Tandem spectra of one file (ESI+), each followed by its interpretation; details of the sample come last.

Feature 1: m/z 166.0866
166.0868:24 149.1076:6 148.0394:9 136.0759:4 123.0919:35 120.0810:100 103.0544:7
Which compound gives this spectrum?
Likely Phenylalanine, NC(Cc1ccccc1)C(=O)O (C9H11NO2, [M+H]+). Likely class: Carboxylic acids and derivatives. Confidence 0.85. Retention 260 s.
Assigned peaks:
- 103.0544 = C8H7+
- 120.0810 = C8H10N+ phenylalanine immonium
- 136.0759 = C8H10NO+
- 166.0868 = precursor
Structure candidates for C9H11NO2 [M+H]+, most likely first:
- 0.85 Phenylalanine, NC(Cc1ccccc1)C(=O)O
- 0.15 not listed

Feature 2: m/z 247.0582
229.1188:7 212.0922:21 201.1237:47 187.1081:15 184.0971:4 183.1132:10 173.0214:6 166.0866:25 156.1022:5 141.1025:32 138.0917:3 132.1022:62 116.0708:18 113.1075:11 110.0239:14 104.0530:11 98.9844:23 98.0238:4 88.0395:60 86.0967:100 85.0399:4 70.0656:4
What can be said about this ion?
Low-mass fragments fit 116.0708 C5H10NO2+, 110.0239 C5H4NO2+, 88.0395 C3H6NO2+, 86.0967 C5H12N+. Often a marker: 86.0967 (leucine or isoleucine immonium); isomers are possible. Retention 266 s.

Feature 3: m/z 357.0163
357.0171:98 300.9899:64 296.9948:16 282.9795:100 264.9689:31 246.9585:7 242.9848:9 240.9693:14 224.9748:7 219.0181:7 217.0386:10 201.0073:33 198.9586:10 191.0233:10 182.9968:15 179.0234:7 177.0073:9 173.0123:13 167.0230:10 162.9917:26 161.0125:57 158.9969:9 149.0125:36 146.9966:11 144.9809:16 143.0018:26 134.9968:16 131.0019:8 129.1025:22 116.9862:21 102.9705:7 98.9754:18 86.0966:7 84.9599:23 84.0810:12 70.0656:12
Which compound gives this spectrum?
Precursor loses C2H4O2 to 296.9948. Low-mass fragments fit 129.1025 C6H13N2O+, 86.0966 C5H12N+, 84.0810 C5H10N+, 70.0656 C4H8N+. Retention 267 s.

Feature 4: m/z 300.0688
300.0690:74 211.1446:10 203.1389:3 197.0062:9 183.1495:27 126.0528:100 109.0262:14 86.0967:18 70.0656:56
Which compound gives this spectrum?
Ion formula probably C10H15NNaO8+. Confidence 0.65. Retention 267 s.
Assigned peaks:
- 70.0656 = C4H8N+
- 86.0967 = C5H12N+
- 109.0262 = C4H6NaO2+
- 126.0528 = C4H9NNaO2+
- 197.0062 = C6H6NaO6+
- 300.0690 = precursor

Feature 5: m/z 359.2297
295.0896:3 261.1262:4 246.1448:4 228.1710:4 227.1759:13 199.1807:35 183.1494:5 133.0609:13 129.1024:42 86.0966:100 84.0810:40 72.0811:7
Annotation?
[M+H]+ of C16H30N4O5; a weak lead is Ile-Leu-Asn, CCC(C)C(N)C(=O)NC(CC(C)C)C(=O)NC(CC(N)=O)C(=O)O or something close to it. Likely class: Polypeptides. Confidence 0.51. Retention 269 s.
Assigned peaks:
- 72.0811 = C4H10N+
- 84.0810 = C5H10N+
- 86.0966 = C5H12N+
- 129.1024 = C6H13N2O+
- 133.0609 = C4H9N2O3+
- 183.1494 = C10H19N2O+
- 199.1807 = C11H23N2O+
- 227.1759 = C12H23N2O2+
- 228.1710 = C11H22N3O2+
- 246.1448 = C10H20N3O4+
Structure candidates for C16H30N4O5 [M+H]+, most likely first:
- 0.05 Ile-Leu-Asn, CCC(C)C(N)C(=O)NC(CC(C)C)C(=O)NC(CC(N)=O)C(=O)O
- 0.04 Leu-Ile-Asn, CCC(C)C(NC(=O)C(N)CC(C)C)C(=O)NC(CC(N)=O)C(=O)O
- 0.04 Leu-Leu-Asn, CC(C)CC(N)C(=O)NC(CC(C)C)C(=O)NC(CC(N)=O)C(=O)O
- 0.03 Ile-Ile-Asn, CCC(C)C(N)C(=O)NC(C(=O)NC(CC(N)=O)C(=O)O)C(C)CC
- 0.84 not listed

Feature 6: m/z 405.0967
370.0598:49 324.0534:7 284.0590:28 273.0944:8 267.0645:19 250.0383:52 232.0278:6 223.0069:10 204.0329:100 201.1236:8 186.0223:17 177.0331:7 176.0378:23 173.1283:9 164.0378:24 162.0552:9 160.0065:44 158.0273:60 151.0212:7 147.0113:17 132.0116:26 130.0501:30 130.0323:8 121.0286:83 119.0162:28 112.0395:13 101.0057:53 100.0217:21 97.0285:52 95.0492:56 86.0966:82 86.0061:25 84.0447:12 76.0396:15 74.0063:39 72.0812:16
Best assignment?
Ion formula probably C15H21N2O9S+. Confidence 0.53. Retention 269 s.
Assigned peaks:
- 72.0812 = C4H10N+
- 74.0063 = C2H4NS+
- 76.0396 = C2H6NO2+
- 84.0447 = C4H6NO+
- 86.0061 = C3H4NS+
- 86.0966 = C5H12N+
- 95.0492 = C6H7O+
- 97.0285 = C5H5O2+
- 100.0217 = C4H6NS+
- 101.0057 = C4H5OS+
- 112.0395 = C5H6NO2+
- 119.0162 = C4H7O2S+
- 121.0286 = C7H5O2+
- 130.0323 = C5H8NOS+
- 130.0501 = C5H8NO3+
- 132.0116 = C4H6NO2S+
- 147.0113 = C5H7O3S+
- 151.0212 = C8H7OS+
- 158.0273 = C6H8NO2S+
- 160.0065 = C5H6NO3S+
- 162.0552 = C9H8NO2+
- 164.0378 = C5H10NO3S+
- 173.1283 = C8H17N2O2+
- 176.0378 = C6H10NO3S+
- 186.0223 = C7H8NO3S+
- 201.1236 = C9H17N2O3+
- 204.0329 = C7H10NO4S+
- 223.0069 = C10H7O4S+
- 232.0278 = C8H10NO5S+
- 250.0383 = C8H12NO6S+
- 267.0645 = C8H15N2O6S+
- 273.0944 = C7H17N2O9+
- 284.0590 = C12H14NO5S+
- 324.0534 = C14H14NO6S+
- 370.0598 = C15H16NO8S+

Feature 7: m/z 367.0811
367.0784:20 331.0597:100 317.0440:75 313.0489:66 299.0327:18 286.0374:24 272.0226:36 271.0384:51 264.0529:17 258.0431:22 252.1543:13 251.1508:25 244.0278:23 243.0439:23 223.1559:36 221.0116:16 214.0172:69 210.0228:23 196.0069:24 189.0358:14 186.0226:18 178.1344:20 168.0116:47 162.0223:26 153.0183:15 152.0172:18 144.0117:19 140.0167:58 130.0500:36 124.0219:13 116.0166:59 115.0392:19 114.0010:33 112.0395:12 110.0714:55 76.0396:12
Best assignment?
Precursor loses 2 H2O to 331.0597, 3 H2O to 313.0489. Candidate ion formulas, none certain: C12H19N2O9S+ (86% of fragment height). If right, neutral C12H18N2O9S, [M+H]+. If C12H19N2O9S+: fragment formulas: 331.0597 C12H15N2O7S+, 317.0440 C11H13N2O7S+, 313.0489 C12H13N2O6S+, 299.0327 C11H11N2O6S+, 286.0374 C11H12NO6S+, 272.0226 C10H10NO6S+, 271.0384 C10H11N2O5S+, 264.0529 C9H14NO6S+, 258.0431 C10H12NO5S+, 244.0278 C9H10NO5S+, 243.0439 C9H11N2O4S+, 221.0116 C7H9O6S+, 214.0172 C8H8NO4S+, 210.0228 C9H8NO3S+, 196.0069 C8H6NO3S+, 189.0358 C2H9N2O8+, 186.0226 C7H8NO3S+, 168.0116 C7H6NO2S+, 162.0223 C5H8NO3S+, 153.0183 C7H5O4+, 152.0172 C7H6NOS+, 144.0117 C5H6NO2S+, 140.0167 C6H6NOS+, 130.0500 C5H8NO3+, 124.0219 C6H6NS+, 116.0166 C4H6NOS+, 115.0392 C5H7O3+, 114.0010 C4H4NOS+, 112.0395 C5H6NO2+, 76.0396 C2H6NO2+. Retention 274 s.

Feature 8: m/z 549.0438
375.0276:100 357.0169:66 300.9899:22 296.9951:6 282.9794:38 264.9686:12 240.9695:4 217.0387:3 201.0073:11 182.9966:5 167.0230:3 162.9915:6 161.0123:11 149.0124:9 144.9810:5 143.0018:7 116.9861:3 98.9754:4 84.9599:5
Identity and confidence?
Candidate ion formulas, none certain: C16H24ClN2O13P2+ (97% of fragment height). Retention 280 s.

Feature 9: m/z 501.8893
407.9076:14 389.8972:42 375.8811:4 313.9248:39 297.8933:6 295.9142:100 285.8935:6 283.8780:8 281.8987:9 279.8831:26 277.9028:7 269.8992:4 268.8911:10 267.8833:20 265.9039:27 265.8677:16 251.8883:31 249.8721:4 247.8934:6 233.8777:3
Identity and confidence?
Likely inorganic or metal-containing ion. Confidence 0.80. Retention 285 s.

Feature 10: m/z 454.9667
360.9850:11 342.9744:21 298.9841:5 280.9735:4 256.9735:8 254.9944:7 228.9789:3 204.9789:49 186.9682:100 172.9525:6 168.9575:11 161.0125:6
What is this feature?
Likely inorganic or metal-containing ion. Confidence 0.80. Retention 286 s.

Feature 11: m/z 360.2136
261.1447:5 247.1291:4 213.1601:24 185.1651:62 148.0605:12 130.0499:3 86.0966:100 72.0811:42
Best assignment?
[M+H]+ of C16H29N3O6; a weak lead is Ile-Val-Glu, CCC(C)C(N)C(=O)NC(C(=O)NC(CCC(=O)O)C(=O)O)C(C)C or something close to it. Likely class: Polypeptides. Confidence 0.52. Retention 306 s.
Assigned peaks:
- 72.0811 = C4H10N+
- 86.0966 = C5H12N+
- 148.0605 = C5H10NO4+
- 185.1651 = C10H21N2O+
- 213.1601 = C11H21N2O2+
- 247.1291 = C10H19N2O5+
- 261.1447 = C11H21N2O5+
Structure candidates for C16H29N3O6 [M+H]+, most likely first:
- 0.29 Ile-Val-Glu, CCC(C)C(N)C(=O)NC(C(=O)NC(CCC(=O)O)C(=O)O)C(C)C
- 0.06 Leu-Val-Glu, CC(C)CC(N)C(=O)NC(C(=O)NC(CCC(=O)O)C(=O)O)C(C)C
- 0.04 Val-Ile-Glu, CCC(C)C(NC(=O)C(N)C(C)C)C(=O)NC(CCC(=O)O)C(=O)O
- 0.61 not listed

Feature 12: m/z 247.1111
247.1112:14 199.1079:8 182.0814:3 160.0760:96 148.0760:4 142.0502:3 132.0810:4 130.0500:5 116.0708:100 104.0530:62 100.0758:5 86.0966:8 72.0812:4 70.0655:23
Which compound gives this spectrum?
Likely Methionylproline, CSCCC(N)C(=O)N1CCCC1C(=O)O or a close isomer (C10H18N2O3S, [M+H]+). Likely class: Carboxylic acids and derivatives. Confidence 0.71. Retention 309 s.
Assigned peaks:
- 70.0655 = C4H8N+
- 72.0812 = C4H10N+
- 86.0966 = C5H12N+
- 100.0758 = C5H10NO+
- 104.0530 = C4H10NS+
- 116.0708 = C5H10NO2+
- 130.0500 = C5H8NO3+
- 148.0760 = C9H10NO+
- 160.0760 = C10H10NO+
- 199.1079 = C9H15N2O3+
- 247.1112 = precursor
Structure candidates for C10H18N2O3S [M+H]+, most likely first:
- 0.71 Methionylproline, CSCCC(N)C(=O)N1CCCC1C(=O)O
- 0.29 not listed

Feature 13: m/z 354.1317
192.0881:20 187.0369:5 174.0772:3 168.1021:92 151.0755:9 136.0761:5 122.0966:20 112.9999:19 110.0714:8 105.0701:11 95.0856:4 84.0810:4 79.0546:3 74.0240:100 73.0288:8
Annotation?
Low-mass fragments fit 122.0966 C8H12N+, 110.0714 C5H8N3+, 105.0701 C8H9+, 74.0240 C2H4NO2+, 73.0288 C3H5O2+. Retention 326 s.

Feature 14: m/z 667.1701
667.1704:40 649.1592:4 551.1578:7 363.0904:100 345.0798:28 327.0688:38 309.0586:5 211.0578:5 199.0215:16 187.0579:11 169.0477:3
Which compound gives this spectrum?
[M+Na]+ of C24H36O20; a weak lead is CC1OC(O)C(OC2OC(C(=O)O)C(OC3OC(C)C(O)C(O)C3OC3OC(C(=O)O)=CC(O)C3O)C(O)C2O)C(O)C1O or something close to it. Likely class: Organooxygen compounds. Confidence 0.56. Retention 329 s.
Assigned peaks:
- 187.0579 = C6H12NaO5+
- 199.0215 = C6H8NaO6+
- 211.0578 = C8H12NaO5+
- 309.0586 = C12H14NaO8+
- 327.0688 = C12H16NaO9+
- 345.0798 = C12H18NaO10+
- 363.0904 = C12H20NaO11+
- 551.1578 = C20H32NaO16+
- 667.1704 = precursor
Structure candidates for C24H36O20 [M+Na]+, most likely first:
- 0.56 CC1OC(O)C(OC2OC(C(=O)O)C(OC3OC(C)C(O)C(O)C3OC3OC(C(=O)O)=CC(O)C3O)C(O)C2O)C(O)C1O
- 0.06 CC1OC(O)C(OC2OC(C(=O)O)C(OC3OC(C)C(O)C(OC4OC(C(=O)O)=CC(O)C4O)C3O)C(O)C2O)C(O)C1O
- 0.38 not listed

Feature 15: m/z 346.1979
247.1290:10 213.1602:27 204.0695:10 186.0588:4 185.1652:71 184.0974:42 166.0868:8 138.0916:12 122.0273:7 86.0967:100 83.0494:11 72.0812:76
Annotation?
[M+H]+ of C15H27N3O6; a weak lead is Leu-Asp-Val, CC(C)CC(N)C(=O)NC(CC(=O)O)C(=O)NC(C(=O)O)C(C)C or something close to it. Likely class: Polypeptides. Confidence 0.51. Retention 330 s.
Assigned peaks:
- 72.0812 = C4H10N+
- 83.0494 = C5H7O+
- 86.0967 = C5H12N+
- 138.0916 = C8H12NO+
- 166.0868 = C9H12NO2+
- 184.0974 = C9H14NO3+
- 185.1652 = C10H21N2O+
- 213.1602 = C11H21N2O2+
- 247.1290 = C10H19N2O5+

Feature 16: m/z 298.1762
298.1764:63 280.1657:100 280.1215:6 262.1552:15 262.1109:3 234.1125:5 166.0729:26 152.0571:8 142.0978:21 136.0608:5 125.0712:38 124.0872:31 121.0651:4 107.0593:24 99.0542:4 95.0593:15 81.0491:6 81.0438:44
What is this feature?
C14H24N3O4+; most likely C14H23N3O4 as [M+H]+. No structure assigned. Confidence 0.84. Retention 333 s.
Assigned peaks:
- 124.0872 = C6H10N3+
- 125.0712 = C6H9N2O+
- 136.0608 = C4H10NO4+
- 142.0978 = C6H12N3O+
- 234.1125 = C13H16NO3+
- 262.1552 = C14H20N3O2+
- 280.1657 = C14H22N3O3+
- 298.1764 = precursor
Structure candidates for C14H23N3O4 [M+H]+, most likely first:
- 0.17 O=C(O)CCCCCCC(=O)NC(CO)Cc1cnc[nH]1 (in silico)
- 0.83 not listed

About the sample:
Organism: Solanum lycopersicum
Instrument: Q Exactive
Sample metadata: method: Scherzo column, positive ESI, Q Exactive; extract: methanol-water (1:1); material: Endocarp
Data set: Tomato Endophyte Positive Mode
